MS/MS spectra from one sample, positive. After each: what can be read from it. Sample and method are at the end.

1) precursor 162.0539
162.0547 100 C9H8NO2+ precursor
148.0345 13
144.0587 3
134.0591 16 C8H8NO+ (CO lost)
134.0422 4
120.0782 3
117.0557 3
116.0486 9 C8H6N+ (CH2O2 lost)
ID: Likely formula C9H7NO2 ([M+H]+, ion C9H8NO2+). This scan alone may not settle the call. tR 0.6 min.
Ranked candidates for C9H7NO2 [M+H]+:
Quinoline-4,8-diol, Oc1ccnc2c(O)cccc12, p=0.30
Jineol, Oc1cnc2c(O)cccc2c1, p=0.08
4,6-Dihydroxyquinoline, O=c1cc[nH]c2ccc(O)cc12, p=0.06
none of these, p=0.56

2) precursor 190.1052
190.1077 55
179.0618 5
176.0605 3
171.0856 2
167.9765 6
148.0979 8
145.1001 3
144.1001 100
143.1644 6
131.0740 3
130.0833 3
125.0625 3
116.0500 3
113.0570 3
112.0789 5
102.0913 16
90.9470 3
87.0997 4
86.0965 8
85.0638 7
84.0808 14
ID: Precursor loses CH2O2 to 144.1001. No confident formula. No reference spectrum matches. tR 0.6 min.

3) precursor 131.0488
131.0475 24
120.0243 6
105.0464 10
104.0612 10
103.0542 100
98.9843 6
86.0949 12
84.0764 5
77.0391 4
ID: Precursor loses CO to 103.0542. Small ions: 103.0542 C8H7+. No confident formula. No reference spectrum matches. tR 0.7 min.

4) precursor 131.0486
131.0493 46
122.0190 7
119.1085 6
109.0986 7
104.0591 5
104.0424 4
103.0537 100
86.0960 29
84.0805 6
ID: Precursor loses CO to 103.0537. Small ions: 103.0537 C8H7+, 84.0805 C5H10N+. No confident formula. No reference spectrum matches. tR 0.7 min.

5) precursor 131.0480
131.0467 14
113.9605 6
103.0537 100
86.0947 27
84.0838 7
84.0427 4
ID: Precursor loses CO to 103.0537. Small ions: 103.0537 C8H7+. No confident formula. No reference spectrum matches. tR 0.7 min.

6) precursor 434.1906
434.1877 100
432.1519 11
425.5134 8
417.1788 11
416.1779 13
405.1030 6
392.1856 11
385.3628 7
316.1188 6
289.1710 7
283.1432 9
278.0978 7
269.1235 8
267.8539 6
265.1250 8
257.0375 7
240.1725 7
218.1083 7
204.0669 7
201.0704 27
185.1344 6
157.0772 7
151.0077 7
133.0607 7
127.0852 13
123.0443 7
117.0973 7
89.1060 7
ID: Ion formula probably C25H28N3O2S+. This scan alone may not settle the call. tR 0.7 min.

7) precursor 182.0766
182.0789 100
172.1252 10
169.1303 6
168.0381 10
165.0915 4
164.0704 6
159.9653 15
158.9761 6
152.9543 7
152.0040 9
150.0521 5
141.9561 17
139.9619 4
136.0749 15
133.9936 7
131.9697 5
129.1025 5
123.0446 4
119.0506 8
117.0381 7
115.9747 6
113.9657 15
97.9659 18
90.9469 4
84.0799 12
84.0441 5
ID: Small ions: 84.0799 C5H10N+, 84.0441 C4H6NO+. No confident formula. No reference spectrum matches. tR 0.7 min.

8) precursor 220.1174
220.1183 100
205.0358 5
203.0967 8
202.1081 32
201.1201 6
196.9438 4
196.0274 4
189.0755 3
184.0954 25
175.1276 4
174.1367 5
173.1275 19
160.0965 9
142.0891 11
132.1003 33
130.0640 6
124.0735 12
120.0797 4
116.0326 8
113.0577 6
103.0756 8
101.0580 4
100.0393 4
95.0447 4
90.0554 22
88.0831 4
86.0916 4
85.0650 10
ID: The ion is C9H18NO5+. tR 0.8 min.

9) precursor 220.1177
220.1174 100 C9H18NO5+ precursor
218.1063 4
204.1540 2
203.1066 3
202.1084 18
201.1159 4
198.1230 2
191.0894 2
185.0977 3
184.0957 16 C9H14NO3+ (2 H2O lost)
175.1377 2
174.1317 2
173.1277 11
172.0986 2
161.0609 2
150.0499 2
138.0965 2
137.0977 2
133.1084 2
132.1021 13 C6H14NO2+ (C3H4O3 lost)
124.0753 6 C7H10NO+ (C2H8O4 lost)
121.0520 2
120.0431 2 C7H6NO+ (C2H12O4 lost)
116.0315 5
103.0712 3
90.0544 29 C3H8NO2+ (C6H10O3 lost)
88.0396 2 C3H6NO2+ (C6H12O3 lost)
86.0968 4 C5H12N+ (C4H6O5 lost)
ID: [M+H]+ of C9H17NO5; best candidate, uncertain: pantothenic acid, CC(C)(CO)C(O)C(=O)NCCC(=O)O. tR 0.8 min.
Ranked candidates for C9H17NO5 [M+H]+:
pantothenic acid, CC(C)(CO)C(O)C(=O)NCCC(=O)O, p=0.58
2-[(2,4-dihydroxy-3,3-dimethylbutanoyl)amino]propanoic acid, CC(NC(=O)C(O)C(C)(C)CO)C(=O)O, p=0.04
none of these, p=0.38

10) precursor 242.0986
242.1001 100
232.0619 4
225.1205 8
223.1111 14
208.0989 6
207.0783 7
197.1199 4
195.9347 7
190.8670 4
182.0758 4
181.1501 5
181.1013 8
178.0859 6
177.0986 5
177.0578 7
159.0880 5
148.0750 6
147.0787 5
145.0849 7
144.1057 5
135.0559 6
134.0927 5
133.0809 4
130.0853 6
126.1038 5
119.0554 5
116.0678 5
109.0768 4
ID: Ion formula probably C9H17NNaO5+. This scan alone may not settle the call. tR 0.8 min.

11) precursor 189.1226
189.1219 73 C8H17N2O3+ precursor
182.9525 8
179.1133 4
171.1075 6
168.9763 6
155.0793 7
147.9723 4
144.1237 6
143.1167 100 C7H15N2O+ (CH2O2 lost)
142.0899 14
132.1022 54 C6H14NO2+ (C2H3NO lost)
130.0811 5
126.0916 6 C7H12NO+ (CH5NO2 lost)
113.0983 5
87.1013 12
86.0951 18
84.0446 6 C4H6NO+ (C4H11NO2 lost)
ID: Likely Gly-Leu, CC(C)CC(NC(=O)CN)C(=O)O or a close isomer (C8H16N2O3, [M+H]+). This scan alone may not settle the call. tR 0.8 min.
Ranked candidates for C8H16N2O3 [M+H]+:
Gly-Leu, CC(C)CC(NC(=O)CN)C(=O)O, p=0.73
Gly-Ile, CCC(C)C(NC(=O)CN)C(=O)O, p=0.03
none of these, p=0.24

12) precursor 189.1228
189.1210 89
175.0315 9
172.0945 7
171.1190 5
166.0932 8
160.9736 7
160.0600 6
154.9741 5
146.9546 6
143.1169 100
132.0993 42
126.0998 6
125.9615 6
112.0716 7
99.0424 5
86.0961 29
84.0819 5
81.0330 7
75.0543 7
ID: Precursor loses CH2O2 to 143.1169. Small ions: 86.0961 C5H12N+, 75.0543 C2H7N2O+. No confident formula. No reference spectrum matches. tR 0.8 min.

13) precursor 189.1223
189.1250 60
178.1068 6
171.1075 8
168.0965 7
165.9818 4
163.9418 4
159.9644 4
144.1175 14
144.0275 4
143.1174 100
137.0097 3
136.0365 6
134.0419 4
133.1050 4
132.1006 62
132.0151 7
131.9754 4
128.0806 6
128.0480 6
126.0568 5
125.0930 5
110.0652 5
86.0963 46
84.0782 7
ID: Precursor loses CH2O2 to 143.1174. Small ions: 86.0963 C5H12N+. No confident formula. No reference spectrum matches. tR 0.9 min.

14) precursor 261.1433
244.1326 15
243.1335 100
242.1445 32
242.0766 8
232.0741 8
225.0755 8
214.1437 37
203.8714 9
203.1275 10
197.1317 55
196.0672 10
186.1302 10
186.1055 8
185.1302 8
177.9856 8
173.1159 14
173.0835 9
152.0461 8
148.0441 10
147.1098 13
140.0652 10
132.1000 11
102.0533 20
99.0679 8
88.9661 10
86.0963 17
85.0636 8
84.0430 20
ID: The ion is C11H21N2O5+. This scan alone may not settle the call. tR 0.9 min.

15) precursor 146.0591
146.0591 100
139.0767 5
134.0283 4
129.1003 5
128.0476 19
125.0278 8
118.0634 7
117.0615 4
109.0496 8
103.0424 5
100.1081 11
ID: The ion is C9H8NO+. This scan alone may not settle the call. tR 0.9 min.

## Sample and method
Organism: Homo sapiens
MS platform: maXis
Study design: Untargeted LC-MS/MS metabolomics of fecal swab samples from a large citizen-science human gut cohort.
Run details: material: feces; clinical group: unhealthy (not otherwise specified); extract: 90% ethanol, resuspended in 50% methanol
Dataset: AmericanGut3K dataset
Tags: Fecal
